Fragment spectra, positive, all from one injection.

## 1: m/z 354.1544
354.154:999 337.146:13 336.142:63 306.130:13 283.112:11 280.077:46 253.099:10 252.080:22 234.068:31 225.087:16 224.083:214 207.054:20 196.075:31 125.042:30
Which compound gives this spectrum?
Mass differences fit H2O to 336.142. Candidate ion formulas, none certain: C21H24NO2S+ 0.11. Elutes at 2.2 min.

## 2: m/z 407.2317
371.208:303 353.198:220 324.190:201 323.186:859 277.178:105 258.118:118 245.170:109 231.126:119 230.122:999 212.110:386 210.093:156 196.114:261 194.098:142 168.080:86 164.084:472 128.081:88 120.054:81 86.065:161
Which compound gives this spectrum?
Mass differences fit 2 H2O to 371.208, 3 H2O to 353.198. Small ions: 128.081 C5H10N3O+. Elutes at 2.4 min.

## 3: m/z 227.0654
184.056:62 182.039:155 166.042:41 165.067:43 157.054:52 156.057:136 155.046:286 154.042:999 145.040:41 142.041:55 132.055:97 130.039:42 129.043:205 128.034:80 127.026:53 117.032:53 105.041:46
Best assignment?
Small ions: 132.055 C7H6N3+, 128.034 C5H6NO3+. Elutes at 2.3 min.

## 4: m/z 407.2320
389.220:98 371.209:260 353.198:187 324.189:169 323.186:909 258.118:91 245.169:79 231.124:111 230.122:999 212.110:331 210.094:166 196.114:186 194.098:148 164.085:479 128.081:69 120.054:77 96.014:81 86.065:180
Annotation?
Mass differences fit 2 H2O to 371.209. Small ions: 128.081 C5H10N3O+. Elutes at 2.4 min.

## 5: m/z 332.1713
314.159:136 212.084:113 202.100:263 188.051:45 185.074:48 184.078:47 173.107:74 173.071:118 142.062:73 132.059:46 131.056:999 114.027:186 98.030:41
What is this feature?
Mass differences fit H2O to 314.159. Small ions: 173.107 C11H13N2+. Elutes at 2.2 min.

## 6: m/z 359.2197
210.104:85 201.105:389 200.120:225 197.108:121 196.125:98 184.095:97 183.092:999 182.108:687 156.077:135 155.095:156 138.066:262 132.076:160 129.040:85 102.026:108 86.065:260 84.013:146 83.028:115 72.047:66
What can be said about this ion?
Small ions: 156.077 C6H10N3O2+, 138.066 C6H8N3O+. Elutes at 2.3 min.

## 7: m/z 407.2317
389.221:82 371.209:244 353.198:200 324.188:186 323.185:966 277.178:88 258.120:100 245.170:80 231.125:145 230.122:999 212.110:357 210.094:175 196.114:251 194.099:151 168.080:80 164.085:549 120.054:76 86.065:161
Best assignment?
Mass differences fit 2 H2O to 371.209, 3 H2O to 353.198. Elutes at 2.4 min.

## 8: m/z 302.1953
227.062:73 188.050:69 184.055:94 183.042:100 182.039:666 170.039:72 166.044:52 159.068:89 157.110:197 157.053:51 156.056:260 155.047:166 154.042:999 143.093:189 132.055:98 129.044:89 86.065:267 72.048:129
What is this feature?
Small ions: 132.055 C7H6N3+, 129.044 C8H5N2+. Elutes at 2.2 min.

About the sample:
Source: Amanita pantherinoides
Mass spectrometer: impact HD
Setting: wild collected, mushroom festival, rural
Extract: methanol
Material: mushroom fruiting body tissue
Project: Mount Pisgah Mushrooms 2019 Samples
MassIVE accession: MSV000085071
